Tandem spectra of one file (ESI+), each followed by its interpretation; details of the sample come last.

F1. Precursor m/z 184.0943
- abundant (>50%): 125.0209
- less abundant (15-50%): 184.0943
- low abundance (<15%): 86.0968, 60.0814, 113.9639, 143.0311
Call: Ion formula C7H15NNaO3+; adduct and structure open. RT 0.3 min.
Chance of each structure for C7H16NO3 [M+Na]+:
- Carnitine, C[N+](C)(C)CC(O)CC(=O)O (24%)
- something else (76%)
Peak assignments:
- 86.0968 = C5H12N+ (C2H3NaO3 lost)
- 125.0209 = C4H6NaO3+ (C3H9N lost)
- 184.0943 = C7H15NNaO3+ precursor

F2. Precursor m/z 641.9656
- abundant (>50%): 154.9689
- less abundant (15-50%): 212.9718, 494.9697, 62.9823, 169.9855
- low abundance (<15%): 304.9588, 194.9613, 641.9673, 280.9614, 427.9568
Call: Likely inorganic or metal-containing ion. RT 0.3 min.

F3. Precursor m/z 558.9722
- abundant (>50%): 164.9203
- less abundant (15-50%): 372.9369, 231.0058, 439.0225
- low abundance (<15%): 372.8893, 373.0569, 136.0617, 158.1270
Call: Likely inorganic or metal-containing ion. RT 0.9 min.

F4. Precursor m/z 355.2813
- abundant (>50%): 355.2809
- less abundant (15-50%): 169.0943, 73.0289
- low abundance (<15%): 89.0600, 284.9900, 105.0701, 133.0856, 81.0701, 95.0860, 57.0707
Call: Ion formula C19H40NaO4+; adduct and structure open. Likely class: Organooxygen compounds. This ion alone may not settle the call. RT 1.6 min.
Peak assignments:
- 57.0707 = C4H9+
- 73.0289 = C3H5O2+
- 81.0701 = C6H9+
- 95.0860 = C7H11+
- 105.0701 = C8H9+
- 355.2809 = C19H40NaO4+ precursor

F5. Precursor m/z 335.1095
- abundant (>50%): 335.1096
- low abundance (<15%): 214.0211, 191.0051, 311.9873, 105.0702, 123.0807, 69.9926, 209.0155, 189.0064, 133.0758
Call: Small ions: 123.0807 C8H11O+, 105.0702 C8H9+. No formula scored well. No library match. RT 2.0 min.

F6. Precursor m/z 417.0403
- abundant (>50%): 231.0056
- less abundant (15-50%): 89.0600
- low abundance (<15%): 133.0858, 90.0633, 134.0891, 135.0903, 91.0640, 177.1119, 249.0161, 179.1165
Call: Small ions: 89.0600 C4H9O2+. Possible markers: 89.0600 (polyethylene glycol unit). Ranked ion formulas (unconfirmed): C17H18ClO8S+ 0.14. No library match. RT 2.1 min.

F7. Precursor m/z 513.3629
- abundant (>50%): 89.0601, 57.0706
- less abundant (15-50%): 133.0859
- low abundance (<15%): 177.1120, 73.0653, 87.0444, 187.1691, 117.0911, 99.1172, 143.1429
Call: Tentative composition C25H53O10+. This ion alone may not settle the call. RT 2.7 min.
Peak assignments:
- 57.0706 = C4H9+
- 73.0653 = C4H9O+
- 87.0444 = C4H7O2+
- 89.0601 = C4H9O2+
- 117.0911 = C6H13O2+
- 187.1691 = C11H23O2+

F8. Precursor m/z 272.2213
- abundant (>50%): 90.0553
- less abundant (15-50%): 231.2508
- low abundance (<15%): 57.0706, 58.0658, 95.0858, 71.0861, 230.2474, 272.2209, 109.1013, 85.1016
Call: Ion C15H30NO3+, likely [M+H]+ of C15H29NO3; structure open. RT 2.8 min.
Chance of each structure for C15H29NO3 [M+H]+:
- 2-(dodecanoylamino)propanoic acid, CCCCCCCCCCCC(=O)NC(C)C(=O)O (30%)
- N-Dodecanoyl-N-methylglycine, CCCCCCCCCCCC(=O)N(C)CC(=O)O (13%)
- something else (57%)
Peak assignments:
- 57.0706 = C4H9+
- 58.0658 = C3H8N+
- 71.0861 = C5H11+
- 90.0553 = C3H8NO2+
- 95.0858 = C7H11+
- 272.2209 = C15H30NO3+ precursor

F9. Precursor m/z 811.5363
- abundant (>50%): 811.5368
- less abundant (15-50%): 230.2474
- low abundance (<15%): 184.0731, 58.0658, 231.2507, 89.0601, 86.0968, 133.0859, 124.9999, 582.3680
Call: Small ions: 89.0601 C4H9O2+, 86.0968 C5H12N+, 58.0658 C3H8N+. Possible markers: 89.0601 (polyethylene glycol unit). No formula scored well. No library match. RT 2.9 min.

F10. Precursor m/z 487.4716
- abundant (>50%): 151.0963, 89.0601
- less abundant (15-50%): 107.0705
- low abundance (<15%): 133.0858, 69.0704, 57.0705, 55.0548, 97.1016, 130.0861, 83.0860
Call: [M+H]+ of C30H62O4; a weak lead is 2-[2-(2-tetracosoxyethoxy)ethoxy]ethanol, CCCCCCCCCCCCCCCCCCCCCCCCOCCOCCOCCO or something close to it. RT 4.3 min.
Chance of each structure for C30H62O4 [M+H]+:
- 2-[2-(2-tetracosoxyethoxy)ethoxy]ethanol, CCCCCCCCCCCCCCCCCCCCCCCCOCCOCCOCCO (39%)
- 1-[2-[2-(2-dodecoxyethoxy)ethoxy]ethoxy]dodecane, CCCCCCCCCCCCOCCOCCOCCOCCCCCCCCCCCC (23%)
- 1-[2-[2-(2-octoxyethoxy)ethoxy]ethoxy]hexadecane, CCCCCCCCCCCCCCCCOCCOCCOCCOCCCCCCCC (3%)
- something else (35%)
Peak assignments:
- 55.0548 = C4H7+
- 57.0705 = C4H9+
- 69.0704 = C5H9+
- 83.0860 = C6H11+
- 97.1016 = C7H13+
- 107.0705 = C4H11O3+
- 151.0963 = C6H15O4+

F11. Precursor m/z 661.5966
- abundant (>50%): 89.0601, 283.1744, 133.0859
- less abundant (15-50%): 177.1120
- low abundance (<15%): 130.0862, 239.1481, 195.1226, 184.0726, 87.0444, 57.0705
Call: Small ions: 130.0862 C6H12NO2+, 89.0601 C4H9O2+. Possible markers: 89.0601 (polyethylene glycol unit). No formula scored well. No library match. RT 4.5 min.

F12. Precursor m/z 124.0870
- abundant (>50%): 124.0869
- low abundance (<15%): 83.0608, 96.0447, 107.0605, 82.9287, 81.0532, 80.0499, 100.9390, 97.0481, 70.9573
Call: Ion formula C6H10N3+; adduct and structure open. This scan alone may not settle the call. RT 5.7 min.
Peak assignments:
- 80.0499 = C5H6N+ (CH4N2 lost)
- 83.0608 = C4H7N2+ (C2H3N lost)
- 107.0605 = C6H7N2+ (NH3 lost)
- 124.0869 = C6H10N3+ precursor

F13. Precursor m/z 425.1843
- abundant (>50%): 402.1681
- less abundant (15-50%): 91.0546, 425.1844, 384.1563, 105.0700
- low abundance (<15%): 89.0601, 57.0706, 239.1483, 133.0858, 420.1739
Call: Small ions: 105.0700 C8H9+, 91.0546 C7H7+, 89.0601 C4H9O2+, 57.0706 C4H9+. Possible markers: 91.0546 (benzyl or tropylium). No formula scored well. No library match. RT 5.9 min.

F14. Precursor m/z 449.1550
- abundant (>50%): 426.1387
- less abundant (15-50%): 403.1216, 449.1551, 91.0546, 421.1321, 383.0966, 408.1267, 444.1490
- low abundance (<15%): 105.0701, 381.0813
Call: Small ions: 105.0701 C8H9+, 91.0546 C7H7+. Possible markers: 91.0546 (benzyl or tropylium). No formula scored well. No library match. RT 5.9 min.

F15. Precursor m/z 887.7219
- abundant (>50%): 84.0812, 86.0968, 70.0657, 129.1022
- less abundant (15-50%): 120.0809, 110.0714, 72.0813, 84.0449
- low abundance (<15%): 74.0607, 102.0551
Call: Small ions: 129.1022 C6H13N2O+, 120.0809 C8H10N+, 110.0714 C5H8N3+, 102.0551 C4H8NO2+, 86.0968 C5H12N+, 84.0812 C5H10N+, 84.0449 C4H6NO+, 74.0607 C3H8NO+, 72.0813 C4H10N+, 70.0657 C4H8N+. Possible markers: 120.0809 (phenylalanine immonium), 110.0714 (histidine immonium), 86.0968 (leucine or isoleucine immonium). No formula scored well. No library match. RT 6.0 min.

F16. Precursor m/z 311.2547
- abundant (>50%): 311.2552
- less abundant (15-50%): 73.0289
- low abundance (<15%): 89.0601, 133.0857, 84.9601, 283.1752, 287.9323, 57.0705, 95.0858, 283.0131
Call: Tentative composition C17H36NaO3+. RT 6.2 min.
Peak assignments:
- 57.0705 = C4H9+
- 73.0289 = C3H5O2+
- 95.0858 = C7H11+
- 311.2552 = C17H36NaO3+ precursor

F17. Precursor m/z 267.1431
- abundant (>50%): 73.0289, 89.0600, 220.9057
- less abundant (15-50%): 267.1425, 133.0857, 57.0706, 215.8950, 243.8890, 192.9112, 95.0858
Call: Ion C11H23O7+, likely [M+H]+ of C11H22O7; structure open. RT 6.4 min.
Chance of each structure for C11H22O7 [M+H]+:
- O=COCCOCCOCCOCCOCCO (in silico) (21%)
- something else (79%)
Peak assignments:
- 57.0706 = C4H9+
- 73.0289 = C3H5O2+
- 89.0600 = C4H9O2+
- 95.0858 = C7H11+
- 267.1425 = C11H23O7+ precursor

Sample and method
Sample origin: Mus musculus
Acquired on: q-exactive plus
Sample: material: left ventricle, inner wall; treatment: uninfected control; health: healthy control
Data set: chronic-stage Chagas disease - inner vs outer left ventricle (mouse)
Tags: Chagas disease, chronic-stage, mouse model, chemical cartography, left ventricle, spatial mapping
